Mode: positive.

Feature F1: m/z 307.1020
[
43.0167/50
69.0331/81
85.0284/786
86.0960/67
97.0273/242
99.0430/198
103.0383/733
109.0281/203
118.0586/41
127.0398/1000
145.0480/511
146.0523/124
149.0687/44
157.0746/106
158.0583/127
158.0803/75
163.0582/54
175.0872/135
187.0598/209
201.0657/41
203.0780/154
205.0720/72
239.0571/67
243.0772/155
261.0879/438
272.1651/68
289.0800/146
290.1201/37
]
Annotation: Losses from the precursor: C6H10O5 to 145.0480, C6H12O6 to 127.0398. Small ions: 103.0383 C4H7O3+, 86.0960 C5H12N+, 85.0284 C4H5O2+. Retention 1.3 min.

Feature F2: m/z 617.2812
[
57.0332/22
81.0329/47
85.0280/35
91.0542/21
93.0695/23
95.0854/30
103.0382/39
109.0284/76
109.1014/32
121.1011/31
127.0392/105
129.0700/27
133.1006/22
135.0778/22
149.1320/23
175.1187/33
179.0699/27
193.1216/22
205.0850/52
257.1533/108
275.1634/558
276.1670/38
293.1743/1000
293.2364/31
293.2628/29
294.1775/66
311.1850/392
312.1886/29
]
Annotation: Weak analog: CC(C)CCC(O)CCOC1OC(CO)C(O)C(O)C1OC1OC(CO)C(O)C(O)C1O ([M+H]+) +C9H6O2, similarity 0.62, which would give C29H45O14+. Losses from the precursor: C12H20O10 to 293.1743. Small ions: 127.0392 C6H7O3+, 109.0284 C6H5O2+. Retention 1.4 min.

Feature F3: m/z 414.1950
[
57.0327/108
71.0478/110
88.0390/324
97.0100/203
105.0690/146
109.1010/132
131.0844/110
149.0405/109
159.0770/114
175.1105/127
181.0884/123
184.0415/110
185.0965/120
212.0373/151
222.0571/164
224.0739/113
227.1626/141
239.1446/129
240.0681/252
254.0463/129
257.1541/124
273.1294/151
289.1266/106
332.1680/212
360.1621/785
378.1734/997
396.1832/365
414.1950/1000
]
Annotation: Tentative formulas, best first: C20H32NO6S+ 0.57. If C20H32NO6S+: main product ions: 396.1832 C20H30NO5S+, 378.1734 C20H28NO4S+, 360.1621 C20H26NO3S+, 332.1680 C19H26NO2S+, 289.1266 C17H21O2S+, 273.1294 C17H21OS+, 257.1541 C17H21O2+, 254.0463 C11H12NO4S+, 240.0681 C11H14NO3S+, 239.1446 C14H23OS+, 227.1626 C13H23O3+, 224.0739 C11H14NO2S+, 222.0571 C11H12NO2S+, 212.0373 C9H10NO3S+, 185.0965 C13H13O+, 184.0415 C8H10NO2S+, 181.0884 C7H17O3S+, 175.1105 C12H15O+, 131.0844 C10H11+, 109.1010 C8H13+, 105.0690 C8H9+, 97.0100 C5H5S+, 88.0390 C3H6NO2+, 57.0327 C3H5O+. Losses from the precursor: H2O to 396.1832, 2 H2O to 378.1734, 3 H2O to 360.1621. Retention 1.4 min.

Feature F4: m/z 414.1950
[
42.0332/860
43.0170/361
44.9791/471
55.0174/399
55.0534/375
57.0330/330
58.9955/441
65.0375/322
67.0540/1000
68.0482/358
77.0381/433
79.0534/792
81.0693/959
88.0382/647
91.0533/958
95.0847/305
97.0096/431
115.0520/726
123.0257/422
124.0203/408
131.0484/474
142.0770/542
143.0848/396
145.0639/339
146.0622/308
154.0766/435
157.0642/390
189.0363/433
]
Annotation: Tentative formulas, best first: C20H32NO6S+ 0.35. Small ions: 143.0848 C11H11+, 95.0847 C7H11+, 91.0533 C7H7+, 88.0382 C3H6NO2+, 81.0693 C6H9+, 79.0534 C6H7+, 77.0381 C6H5+, 67.0540 C5H7+, 65.0375 C5H5+, 57.0330 C3H5O+, 55.0534 C4H7+, 55.0174 C3H3O+, 43.0170 C2H3O+, 42.0332 C2H4N+. Possible markers: 91.0533 (benzyl or tropylium). Retention 1.4 min.

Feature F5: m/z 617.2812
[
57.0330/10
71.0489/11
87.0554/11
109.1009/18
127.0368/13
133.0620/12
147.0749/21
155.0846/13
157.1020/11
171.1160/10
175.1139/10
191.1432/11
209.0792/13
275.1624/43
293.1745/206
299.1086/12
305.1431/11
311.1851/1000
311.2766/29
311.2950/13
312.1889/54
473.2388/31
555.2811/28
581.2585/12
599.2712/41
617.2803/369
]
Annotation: Tentative formulas, best first: C30H41N4O10+ 0.21. Losses from the precursor: C12H20O10 to 293.1745. Retention 1.4 min.

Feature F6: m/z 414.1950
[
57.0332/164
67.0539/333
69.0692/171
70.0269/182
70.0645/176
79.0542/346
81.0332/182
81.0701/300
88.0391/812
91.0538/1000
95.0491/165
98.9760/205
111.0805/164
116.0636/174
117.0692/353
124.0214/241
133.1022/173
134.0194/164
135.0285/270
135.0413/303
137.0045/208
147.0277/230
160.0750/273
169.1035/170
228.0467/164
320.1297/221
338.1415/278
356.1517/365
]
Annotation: Tentative formulas, best first: C20H32NO6S+ 0.14. Small ions: 117.0692 C9H9+, 111.0805 C7H11O+, 95.0491 C6H7O+, 91.0538 C7H7+, 88.0391 C3H6NO2+, 81.0701 C6H9+, 79.0542 C6H7+, 70.0645 C4H8N+, 69.0692 C5H9+, 67.0539 C5H7+, 57.0332 C3H5O+. Possible markers: 91.0538 (benzyl or tropylium), 70.0645 (proline immonium). Retention 1.4 min.

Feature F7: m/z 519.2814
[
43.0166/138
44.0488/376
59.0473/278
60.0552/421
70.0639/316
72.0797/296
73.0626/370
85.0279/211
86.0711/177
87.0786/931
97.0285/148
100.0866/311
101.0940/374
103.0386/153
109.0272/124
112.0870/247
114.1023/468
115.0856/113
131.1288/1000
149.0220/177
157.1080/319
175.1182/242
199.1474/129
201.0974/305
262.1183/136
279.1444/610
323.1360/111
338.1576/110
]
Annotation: Small ions: 131.1288 C5H15N4+, 115.0856 C5H11N2O+, 103.0386 C4H7O3+, 100.0866 C4H10N3+, 97.0285 C5H5O2+, 85.0279 C4H5O2+, 72.0797 C4H10N+, 44.0488 C2H6N+. Retention 1.5 min.

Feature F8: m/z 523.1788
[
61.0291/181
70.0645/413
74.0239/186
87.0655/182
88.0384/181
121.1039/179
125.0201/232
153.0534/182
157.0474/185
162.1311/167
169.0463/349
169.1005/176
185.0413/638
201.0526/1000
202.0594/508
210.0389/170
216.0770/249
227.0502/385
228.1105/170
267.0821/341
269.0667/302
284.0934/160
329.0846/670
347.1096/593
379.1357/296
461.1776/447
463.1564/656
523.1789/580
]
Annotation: Losses from the precursor: C2H4O2 to 463.1564. Small ions: 169.1005 C13H13+, 88.0384 C3H6NO2+, 74.0239 C2H4NO2+, 70.0645 C4H8N+, 61.0291 C2H5O2+. Possible markers: 70.0645 (proline immonium). Retention 1.5 min.

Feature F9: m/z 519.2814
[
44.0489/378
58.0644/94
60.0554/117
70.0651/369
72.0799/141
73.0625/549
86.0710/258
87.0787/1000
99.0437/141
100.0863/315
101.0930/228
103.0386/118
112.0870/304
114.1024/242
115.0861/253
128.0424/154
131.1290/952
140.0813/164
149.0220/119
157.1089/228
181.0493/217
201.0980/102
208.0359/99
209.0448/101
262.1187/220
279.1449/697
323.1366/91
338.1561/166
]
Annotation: Small ions: 140.0813 C6H10N3O+, 131.1290 C5H15N4+, 115.0861 C5H11N2O+, 103.0386 C4H7O3+, 100.0863 C4H10N3+, 86.0710 C3H8N3+, 72.0799 C4H10N+, 70.0651 C4H8N+, 58.0644 C3H8N+, 44.0489 C2H6N+. Possible markers: 70.0651 (proline immonium). Retention 1.6 min.

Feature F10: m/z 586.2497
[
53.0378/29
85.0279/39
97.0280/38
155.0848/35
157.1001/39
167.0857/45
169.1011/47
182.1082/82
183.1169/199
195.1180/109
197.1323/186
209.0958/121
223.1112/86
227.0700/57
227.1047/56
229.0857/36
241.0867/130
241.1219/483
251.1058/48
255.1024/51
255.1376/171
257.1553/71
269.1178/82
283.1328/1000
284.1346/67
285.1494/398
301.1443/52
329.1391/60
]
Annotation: C27H40NO13+; most likely C27H36O13 as [M+NH4]+. No structure assigned. Confidence 0.77. Retention 1.6 min.
Annotated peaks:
  329.1391: C19H21O5+
  301.1443: C18H21O4+
  285.1494: C18H21O3+
  283.1328: C18H19O3+
  269.1178: C17H17O3+
  255.1376: C17H19O2+
  251.1058: C17H15O2+
  241.1219: C16H17O2+
  241.0867: C15H13O3+
  227.0700: C14H11O3+
  223.1112: C16H15O+
  209.0958: C15H13O+
  197.1323: C15H17+
  183.1169: C14H15+
  169.1011: C13H13+
  167.0857: C13H11+

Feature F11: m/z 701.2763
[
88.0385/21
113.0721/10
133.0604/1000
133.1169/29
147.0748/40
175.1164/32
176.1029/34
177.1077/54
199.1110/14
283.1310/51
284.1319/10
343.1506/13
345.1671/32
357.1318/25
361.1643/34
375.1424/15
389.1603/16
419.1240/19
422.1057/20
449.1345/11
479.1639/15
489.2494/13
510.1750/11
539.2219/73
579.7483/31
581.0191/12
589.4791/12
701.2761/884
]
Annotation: Best ion formula, uncertain: C38H43Cl2N6O3+. Confidence 0.58. Retention 1.6 min.
Chance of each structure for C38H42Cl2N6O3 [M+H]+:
  Cc1cc(C)cc(C(=O)N2CCN(C(=O)CCN3CC4CC3CN4C(=O)C(Cc3ccccc3)NCC#N)C(c3ccc(Cl)c(Cl)c3)C2)c1: 0.27
  other: 0.73
Annotated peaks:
  701.2761: C38H43Cl2N6O3+ (precursor)
  133.0604: C4H9N2O3+

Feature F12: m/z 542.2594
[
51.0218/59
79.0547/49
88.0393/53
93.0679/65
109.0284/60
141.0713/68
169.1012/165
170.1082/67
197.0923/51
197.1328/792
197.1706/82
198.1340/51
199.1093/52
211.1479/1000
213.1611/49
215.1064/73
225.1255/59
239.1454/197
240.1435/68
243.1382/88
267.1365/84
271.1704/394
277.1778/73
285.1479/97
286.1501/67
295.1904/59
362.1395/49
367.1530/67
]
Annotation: Best ion formula, uncertain: C26H40NO11+. Confidence 0.83. Retention 1.6 min.
Annotated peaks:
  295.1904: C17H27O4+
  286.1501: C10H24NO8+
  285.1479: C18H21O3+
  277.1778: C17H25O3+
  267.1365: C18H19O2+
  243.1382: C16H19O2+
  240.1435: C9H22NO6+
  225.1255: C16H17O+
  215.1064: C14H15O2+
  211.1479: C16H19+
  197.1328: C15H17+
  169.1012: C13H13+
  109.0284: C6H5O2+
  79.0547: C6H7+
  51.0218: C4H3+

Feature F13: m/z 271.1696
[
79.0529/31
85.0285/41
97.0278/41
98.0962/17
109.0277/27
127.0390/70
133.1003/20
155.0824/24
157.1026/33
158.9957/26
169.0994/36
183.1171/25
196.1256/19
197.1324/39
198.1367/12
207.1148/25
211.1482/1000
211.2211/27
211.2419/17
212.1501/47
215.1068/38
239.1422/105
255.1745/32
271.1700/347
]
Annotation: Best ion formula, uncertain: C18H23O2+. Confidence 0.66. Retention 1.6 min.
Annotated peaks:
  271.1700: C18H23O2+ (precursor)
  239.1422: C17H19O+ (CH4O lost)
  211.1482: C16H19+ (C2H4O2 lost)
  97.0278: C5H5O2+
  85.0285: C4H5O2+

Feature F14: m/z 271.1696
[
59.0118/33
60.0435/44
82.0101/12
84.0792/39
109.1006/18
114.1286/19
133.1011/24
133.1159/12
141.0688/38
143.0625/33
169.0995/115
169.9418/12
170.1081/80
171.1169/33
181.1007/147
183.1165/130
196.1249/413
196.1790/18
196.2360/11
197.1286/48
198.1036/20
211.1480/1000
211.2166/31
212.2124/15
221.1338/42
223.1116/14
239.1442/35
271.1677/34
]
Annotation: Best ion formula, uncertain: C18H23O2+. Confidence 0.66. Retention 1.6 min.
Annotated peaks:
  271.1677: C18H23O2+ (precursor)
  211.1480: C16H19+ (C2H4O2 lost)
  196.1249: C15H16+•
  183.1165: C14H15+ (C4H8O2 lost)
  181.1007: C14H13+ (C4H10O2 lost)

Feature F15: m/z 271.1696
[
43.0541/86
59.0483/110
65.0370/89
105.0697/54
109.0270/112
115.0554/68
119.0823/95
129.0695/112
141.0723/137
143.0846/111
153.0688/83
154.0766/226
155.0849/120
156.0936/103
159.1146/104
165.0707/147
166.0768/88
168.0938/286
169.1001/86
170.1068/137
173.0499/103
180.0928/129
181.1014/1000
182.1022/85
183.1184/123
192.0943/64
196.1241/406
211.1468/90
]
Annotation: C18H23O2+; most likely C18H22O2 as [M+H]+. No structure assigned. Confidence 0.72. Retention 1.6 min.
Annotated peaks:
  211.1468: C16H19+ (C2H4O2 lost)
  196.1241: C15H16+•
  181.1014: C14H13+ (C4H10O2 lost)
  180.0928: C14H12+•
  169.1001: C13H13+
  168.0938: C13H12+•
  156.0936: C12H12+•
  155.0849: C12H11+
  154.0766: C12H10+•
  153.0688: C12H9+
  143.0846: C11H11+
  129.0695: C10H9+
  105.0697: C8H9+
  59.0483: C3H7O+
  43.0541: C3H7+

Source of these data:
Organism or sample type: Thapsia garganica
Preparation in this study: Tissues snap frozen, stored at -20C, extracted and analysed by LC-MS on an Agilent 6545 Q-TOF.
Data set: Thapsia Chemical Defense
Keywords: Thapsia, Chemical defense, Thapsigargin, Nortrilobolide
